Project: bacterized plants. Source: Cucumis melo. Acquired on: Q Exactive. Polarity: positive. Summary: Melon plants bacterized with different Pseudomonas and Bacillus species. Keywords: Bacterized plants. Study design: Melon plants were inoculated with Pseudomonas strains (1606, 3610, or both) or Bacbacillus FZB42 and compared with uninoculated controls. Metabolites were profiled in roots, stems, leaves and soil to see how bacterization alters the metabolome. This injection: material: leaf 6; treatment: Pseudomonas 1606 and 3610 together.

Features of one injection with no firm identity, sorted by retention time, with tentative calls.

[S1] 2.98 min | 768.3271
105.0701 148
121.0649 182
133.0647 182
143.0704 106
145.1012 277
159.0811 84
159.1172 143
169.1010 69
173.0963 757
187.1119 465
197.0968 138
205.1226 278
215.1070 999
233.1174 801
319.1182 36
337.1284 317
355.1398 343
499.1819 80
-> Small ions: 169.1010 C13H13+, 159.1172 C12H15+, 145.1012 C11H13+, 143.0704 C7H11O3+, 121.0649 C8H9O+, 105.0701 C8H9+. No confident formula. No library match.

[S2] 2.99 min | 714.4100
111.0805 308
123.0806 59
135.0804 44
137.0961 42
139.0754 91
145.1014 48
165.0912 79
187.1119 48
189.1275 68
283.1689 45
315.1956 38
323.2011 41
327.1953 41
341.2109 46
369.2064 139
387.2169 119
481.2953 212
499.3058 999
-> C36H60NO13+; most likely C36H56O13 as [M+NH4]+. No structure assigned. Much of the strong signal is not assigned to this ion.

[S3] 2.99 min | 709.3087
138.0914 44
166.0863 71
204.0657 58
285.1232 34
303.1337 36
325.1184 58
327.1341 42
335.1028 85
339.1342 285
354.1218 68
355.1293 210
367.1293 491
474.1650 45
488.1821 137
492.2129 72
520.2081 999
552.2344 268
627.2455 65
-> Formula candidates: C36H45N4O11+, score 0.10. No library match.

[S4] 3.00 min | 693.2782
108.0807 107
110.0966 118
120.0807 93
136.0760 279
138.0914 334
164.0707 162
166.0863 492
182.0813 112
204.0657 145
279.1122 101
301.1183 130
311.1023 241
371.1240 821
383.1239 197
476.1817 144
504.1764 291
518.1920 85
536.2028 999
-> Ion formula probably C35H41N4O11+. (p = 0.51).
Peak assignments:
- 108.0807 C7H10N+
- 110.0966 C7H12N+
- 120.0807 C8H10N+
- 136.0760 C8H10NO+
- 138.0914 C8H12NO+
- 164.0707 C9H10NO2+
- 166.0863 C9H12NO2+
- 182.0813 C9H12NO3+
- 204.0657 C11H10NO3+
- 279.1122 C17H15N2O2+
- 301.1183 C16H17N2O4+
- 311.1023 C17H15N2O4+
- 371.1240 C19H19N2O6+
- 383.1239 C20H19N2O6+
- 476.1817 C26H26N3O6+
- 504.1764 C27H26N3O7+
- 518.1920 C28H28N3O7+
- 536.2028 C28H30N3O8+

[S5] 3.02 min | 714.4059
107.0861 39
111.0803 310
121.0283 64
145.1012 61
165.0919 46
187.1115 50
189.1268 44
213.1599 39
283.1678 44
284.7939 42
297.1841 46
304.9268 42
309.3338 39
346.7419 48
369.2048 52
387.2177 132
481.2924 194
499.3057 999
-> C36H60NO13+; most likely C36H56O13 as [M+NH4]+. No structure assigned. Much of the strong signal is not assigned to this ion.

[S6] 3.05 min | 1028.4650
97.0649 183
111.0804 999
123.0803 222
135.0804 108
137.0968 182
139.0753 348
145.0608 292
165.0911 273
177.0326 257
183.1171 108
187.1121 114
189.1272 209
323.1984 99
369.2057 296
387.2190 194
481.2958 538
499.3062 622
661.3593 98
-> C48H74N3O19S+; most likely C48H73N3O19S as [M+H]+. No structure assigned. Class: Steroids and steroid derivatives. (p = 0.72).
Peak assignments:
- 97.0649 C6H9O+
- 111.0804 C7H11O+
- 123.0803 C8H11O+
- 135.0804 C9H11O+
- 137.0968 C9H13O+
- 139.0753 C8H11O2+
- 145.0608 C5H9N2O3+
- 165.0911 C10H13O2+
- 183.1171 C14H15+
- 187.1121 C13H15O+
- 189.1272 C13H17O+

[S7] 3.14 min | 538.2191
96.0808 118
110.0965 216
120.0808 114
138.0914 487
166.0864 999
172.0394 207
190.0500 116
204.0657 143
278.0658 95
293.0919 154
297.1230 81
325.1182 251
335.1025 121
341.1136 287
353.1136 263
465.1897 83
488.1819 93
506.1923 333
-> C28H32N3O8+; most likely C28H31N3O8 as [M+H]+. No structure assigned. (p = 0.82).
Peak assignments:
- 96.0808 C6H10N+
- 110.0965 C7H12N+
- 120.0808 C8H10N+
- 138.0914 C8H12NO+
- 166.0864 C9H12NO2+
- 172.0394 C10H6NO2+
- 190.0500 C10H8NO3+
- 204.0657 C11H10NO3+
- 278.0658 C13H12NO6+
- 293.0919 C17H13N2O3+
- 297.1230 C17H17N2O3+
- 325.1182 C18H17N2O4+
- 335.1025 C19H15N2O4+
- 341.1136 C18H17N2O5+
- 353.1136 C19H17N2O5+
- 488.1819 C27H26N3O6+
- 506.1923 C27H28N3O7+

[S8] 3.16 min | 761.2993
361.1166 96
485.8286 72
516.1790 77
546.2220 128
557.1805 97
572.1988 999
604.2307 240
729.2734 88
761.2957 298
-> Ion formula probably C36H50NaO16+. This scan alone may not settle the call. Much of the strong signal is not assigned to this ion.

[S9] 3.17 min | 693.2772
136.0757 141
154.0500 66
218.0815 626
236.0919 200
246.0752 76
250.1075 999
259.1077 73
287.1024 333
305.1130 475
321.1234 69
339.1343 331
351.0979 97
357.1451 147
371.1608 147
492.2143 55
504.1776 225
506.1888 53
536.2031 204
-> Ion formula probably C35H41N4O11+. Another ion of the same compound would help confirm this. (p = 0.89).
Peak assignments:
- 136.0757 C8H10NO+
- 154.0500 C7H8NO3+
- 218.0815 C12H12NO3+
- 236.0919 C12H14NO4+
- 250.1075 C13H16NO4+
- 259.1077 C14H15N2O3+
- 287.1024 C15H15N2O4+
- 305.1130 C15H17N2O5+
- 321.1234 C19H17N2O3+
- 339.1343 C19H19N2O4+
- 351.0979 C19H15N2O5+
- 357.1451 C19H21N2O5+
- 371.1608 C20H23N2O5+
- 492.2143 C27H30N3O6+
- 504.1776 C27H26N3O7+
- 536.2031 C28H30N3O8+

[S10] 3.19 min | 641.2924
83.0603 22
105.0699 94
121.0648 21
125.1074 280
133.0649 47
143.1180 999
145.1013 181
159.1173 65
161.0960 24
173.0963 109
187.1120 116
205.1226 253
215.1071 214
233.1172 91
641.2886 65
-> Small ions: 159.1173 C12H15+, 145.1013 C11H13+, 143.1180 C7H15N2O+, 125.1074 C7H13N2+, 105.0699 C8H9+. Formula candidates: C30H45N2O13+, score 0.49. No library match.

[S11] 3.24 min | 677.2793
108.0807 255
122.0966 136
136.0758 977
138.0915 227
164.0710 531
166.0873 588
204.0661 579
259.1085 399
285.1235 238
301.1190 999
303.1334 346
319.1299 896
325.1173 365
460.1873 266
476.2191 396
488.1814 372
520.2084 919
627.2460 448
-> Ion formula probably C35H41N4O10+. The call may need more than this one scan. (p = 0.57).
Peak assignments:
- 108.0807 C7H10N+
- 122.0966 C8H12N+
- 136.0758 C8H10NO+
- 138.0915 C8H12NO+
- 164.0710 C9H10NO2+
- 166.0873 C9H12NO2+
- 204.0661 C11H10NO3+
- 259.1085 C14H15N2O3+
- 285.1235 C16H17N2O3+
- 301.1190 C16H17N2O4+
- 303.1334 C16H19N2O4+
- 319.1299 C16H19N2O5+
- 325.1173 C18H17N2O4+
- 460.1873 C26H26N3O5+
- 476.2191 C27H30N3O5+
- 488.1814 C27H26N3O6+
- 520.2084 C28H30N3O7+
- 627.2460 C34H35N4O8+

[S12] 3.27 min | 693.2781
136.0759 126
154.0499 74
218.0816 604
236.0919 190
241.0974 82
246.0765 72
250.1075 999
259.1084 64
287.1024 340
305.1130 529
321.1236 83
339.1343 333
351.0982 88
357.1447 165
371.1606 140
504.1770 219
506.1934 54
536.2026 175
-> Ion formula probably C35H41N4O11+. Another ion of the same compound would help confirm this. (p = 0.56).
Peak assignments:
- 136.0759 C8H10NO+
- 154.0499 C7H8NO3+
- 218.0816 C12H12NO3+
- 236.0919 C12H14NO4+
- 241.0974 C14H13N2O2+
- 246.0765 C13H12NO4+
- 250.1075 C13H16NO4+
- 259.1084 C14H15N2O3+
- 287.1024 C15H15N2O4+
- 305.1130 C15H17N2O5+
- 321.1236 C19H17N2O3+
- 339.1343 C19H19N2O4+
- 351.0982 C19H15N2O5+
- 357.1447 C19H21N2O5+
- 371.1606 C20H23N2O5+
- 504.1770 C27H26N3O7+
- 506.1934 C27H28N3O7+
- 536.2026 C28H30N3O8+

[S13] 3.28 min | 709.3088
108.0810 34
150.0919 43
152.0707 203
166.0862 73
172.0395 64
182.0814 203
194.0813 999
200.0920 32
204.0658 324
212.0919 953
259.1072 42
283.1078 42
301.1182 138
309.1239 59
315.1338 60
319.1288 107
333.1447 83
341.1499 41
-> Small ions: 152.0707 C8H10NO2+. Formula candidates: C36H45N4O11+, score 0.10. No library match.

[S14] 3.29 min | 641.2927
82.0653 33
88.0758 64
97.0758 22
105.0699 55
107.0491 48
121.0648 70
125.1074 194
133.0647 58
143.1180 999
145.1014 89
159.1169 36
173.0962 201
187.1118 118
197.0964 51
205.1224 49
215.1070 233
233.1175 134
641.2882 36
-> Small ions: 145.1014 C11H13+, 143.1180 C7H15N2O+, 125.1074 C7H13N2+, 121.0648 C8H9O+, 105.0699 C8H9+, 88.0758 C4H10NO+. Formula candidates: C30H45N2O13+, score 0.39. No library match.

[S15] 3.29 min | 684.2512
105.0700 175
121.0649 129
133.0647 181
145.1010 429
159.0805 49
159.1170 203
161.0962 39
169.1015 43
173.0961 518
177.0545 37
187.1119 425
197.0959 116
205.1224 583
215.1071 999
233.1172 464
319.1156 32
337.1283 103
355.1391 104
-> Ion formula probably C31H42NO16+. (p = 0.66).
Peak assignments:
- 105.0700 C8H9+
- 121.0649 C8H9O+
- 133.0647 C9H9O+
- 145.1010 C11H13+
- 159.0805 C11H11O+
- 159.1170 C12H15+
- 169.1015 C13H13+
- 173.0961 C12H13O+
- 187.1119 C13H15O+
- 197.0959 C14H13O+
- 205.1224 C13H17O2+
- 215.1071 C14H15O2+
- 233.1172 C14H17O3+
- 337.1283 C17H21O7+
- 355.1391 C17H23O8+

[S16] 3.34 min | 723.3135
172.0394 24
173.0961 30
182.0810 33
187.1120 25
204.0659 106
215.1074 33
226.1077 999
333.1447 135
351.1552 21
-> Formula candidates: C38H47N2O12+, score 0.22. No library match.

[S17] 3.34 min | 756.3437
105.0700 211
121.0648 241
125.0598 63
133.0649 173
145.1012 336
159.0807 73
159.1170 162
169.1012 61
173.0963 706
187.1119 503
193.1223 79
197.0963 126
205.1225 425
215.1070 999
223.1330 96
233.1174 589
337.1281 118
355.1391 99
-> Ion formula probably C36H54NO16+. (p = 0.57).
Peak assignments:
- 105.0700 C8H9+
- 121.0648 C8H9O+
- 125.0598 C7H9O2+
- 133.0649 C9H9O+
- 145.1012 C11H13+
- 159.0807 C11H11O+
- 159.1170 C12H15+
- 169.1012 C13H13+
- 173.0963 C12H13O+
- 187.1119 C13H15O+
- 193.1223 C12H17O2+
- 197.0963 C14H13O+
- 205.1225 C13H17O2+
- 215.1070 C14H15O2+
- 223.1330 C13H19O3+
- 233.1174 C14H17O3+
- 337.1281 C17H21O7+
- 355.1391 C17H23O8+

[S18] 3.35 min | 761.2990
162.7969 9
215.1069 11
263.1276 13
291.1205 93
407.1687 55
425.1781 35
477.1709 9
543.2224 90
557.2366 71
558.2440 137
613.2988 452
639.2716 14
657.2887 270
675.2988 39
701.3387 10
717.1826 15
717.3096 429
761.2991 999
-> C36H50NaO16+; most likely C36H50O16 as [M+Na]+. No structure assigned. (p = 0.88).
Peak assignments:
- 291.1205 C14H20NaO5+
- 407.1687 C19H28NaO8+
- 425.1781 C19H30NaO9+
- 558.2440 C28H39NaO10+•
- 675.2988 C33H48NaO13+
- 717.3096 C35H50NaO14+
- 761.2991 precursor

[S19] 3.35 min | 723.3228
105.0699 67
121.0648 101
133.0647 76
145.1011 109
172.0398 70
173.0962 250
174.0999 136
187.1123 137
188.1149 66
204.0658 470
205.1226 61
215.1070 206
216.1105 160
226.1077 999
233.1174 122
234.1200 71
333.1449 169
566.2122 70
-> Small ions: 145.1011 C11H13+, 121.0648 C8H9O+, 105.0699 C8H9+. No confident formula. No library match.

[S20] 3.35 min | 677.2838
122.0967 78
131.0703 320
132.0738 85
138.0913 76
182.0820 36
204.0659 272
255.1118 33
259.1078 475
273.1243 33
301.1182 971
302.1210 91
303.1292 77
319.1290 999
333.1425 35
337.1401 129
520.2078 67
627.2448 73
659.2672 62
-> Ion formula probably C35H41N4O10+. The call may need more than this one scan. (p = 0.67).
Peak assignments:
- 122.0967 C8H12N+
- 131.0703 C6H11O3+
- 138.0913 C8H12NO+
- 204.0659 C11H10NO3+
- 259.1078 C14H15N2O3+
- 301.1182 C16H17N2O4+
- 319.1290 C16H19N2O5+
- 337.1401 C16H21N2O6+
- 520.2078 C28H30N3O7+
- 627.2448 C34H35N4O8+

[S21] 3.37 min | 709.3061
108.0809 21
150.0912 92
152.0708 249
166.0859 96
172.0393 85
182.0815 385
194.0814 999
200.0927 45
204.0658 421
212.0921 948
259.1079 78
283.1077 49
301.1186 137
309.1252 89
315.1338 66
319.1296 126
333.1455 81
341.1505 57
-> Small ions: 152.0708 C8H10NO2+, 150.0912 C9H12NO+. Formula candidates: C29H50N4O14P+, score 0.08. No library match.

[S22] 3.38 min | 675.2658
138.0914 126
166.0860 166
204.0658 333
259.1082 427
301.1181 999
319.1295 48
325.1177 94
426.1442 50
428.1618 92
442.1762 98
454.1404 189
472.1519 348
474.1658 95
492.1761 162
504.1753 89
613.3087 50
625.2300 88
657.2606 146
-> C35H39N4O10+; most likely C35H38N4O10 as [M+H]+. No structure assigned. This scan alone may not settle the call. (p = 0.81).
Peak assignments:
- 138.0914 C8H12NO+
- 166.0860 C9H12NO2+
- 204.0658 C11H10NO3+
- 259.1082 C14H15N2O3+
- 301.1181 C16H17N2O4+
- 319.1295 C16H19N2O5+
- 325.1177 C18H17N2O4+
- 426.1442 C25H20N3O4+
- 428.1618 C25H22N3O4+
- 442.1762 C26H24N3O4+
- 454.1404 C26H20N3O5+
- 474.1658 C26H24N3O6+
- 492.1761 C26H26N3O7+
- 504.1753 C27H26N3O7+
- 625.2300 C34H33N4O8+

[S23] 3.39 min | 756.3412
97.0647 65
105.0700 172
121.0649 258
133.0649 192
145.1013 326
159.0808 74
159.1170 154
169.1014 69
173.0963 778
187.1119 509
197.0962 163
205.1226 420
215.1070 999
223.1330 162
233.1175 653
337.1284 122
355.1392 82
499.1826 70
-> Ion formula probably C36H54NO16+. (p = 0.57).
Peak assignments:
- 97.0647 C6H9O+
- 105.0700 C8H9+
- 121.0649 C8H9O+
- 133.0649 C9H9O+
- 145.1013 C11H13+
- 159.0808 C11H11O+
- 159.1170 C12H15+
- 169.1014 C13H13+
- 173.0963 C12H13O+
- 187.1119 C13H15O+
- 197.0962 C14H13O+
- 205.1226 C13H17O2+
- 215.1070 C14H15O2+
- 223.1330 C13H19O3+
- 233.1175 C14H17O3+
- 337.1284 C17H21O7+
- 355.1392 C17H23O8+
- 499.1826 C23H31O12+

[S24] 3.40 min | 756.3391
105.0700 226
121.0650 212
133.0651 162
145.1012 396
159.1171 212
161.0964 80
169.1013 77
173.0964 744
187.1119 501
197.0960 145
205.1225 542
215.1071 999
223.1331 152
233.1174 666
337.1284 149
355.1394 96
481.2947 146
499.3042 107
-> Small ions: 169.1013 C13H13+, 159.1171 C12H15+, 145.1012 C11H13+, 121.0650 C8H9O+, 105.0700 C8H9+. Formula candidates: C43H50NO11+, score 0.47. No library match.

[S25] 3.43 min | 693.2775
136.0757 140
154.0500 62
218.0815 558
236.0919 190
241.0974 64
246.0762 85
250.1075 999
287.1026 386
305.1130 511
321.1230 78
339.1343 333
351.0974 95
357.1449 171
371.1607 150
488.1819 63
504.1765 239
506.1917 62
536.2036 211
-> Ion formula probably C35H41N4O11+. Another ion of the same compound would help confirm this. (p = 0.70).
Peak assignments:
- 136.0757 C8H10NO+
- 154.0500 C7H8NO3+
- 218.0815 C12H12NO3+
- 236.0919 C12H14NO4+
- 241.0974 C14H13N2O2+
- 246.0762 C13H12NO4+
- 250.1075 C13H16NO4+
- 287.1026 C15H15N2O4+
- 305.1130 C15H17N2O5+
- 321.1230 C19H17N2O3+
- 339.1343 C19H19N2O4+
- 351.0974 C19H15N2O5+
- 357.1449 C19H21N2O5+
- 371.1607 C20H23N2O5+
- 488.1819 C27H26N3O6+
- 504.1765 C27H26N3O7+
- 506.1917 C27H28N3O7+
- 536.2036 C28H30N3O8+
